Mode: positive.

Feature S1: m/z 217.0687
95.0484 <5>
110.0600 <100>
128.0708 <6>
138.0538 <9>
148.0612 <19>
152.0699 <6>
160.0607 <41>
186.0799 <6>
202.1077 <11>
By mass alone: 160.0607 C6H10NO4+, 110.0600 C6H8NO+. No formula scored well. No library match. Retention 0.3 min.

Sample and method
Source given for the study: food metagenome
Instrument: maXis
Preparation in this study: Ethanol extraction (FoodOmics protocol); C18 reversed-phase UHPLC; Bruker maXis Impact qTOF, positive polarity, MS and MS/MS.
Material: coffee
Method: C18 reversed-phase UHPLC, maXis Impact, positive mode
Extract: ethanol
Study: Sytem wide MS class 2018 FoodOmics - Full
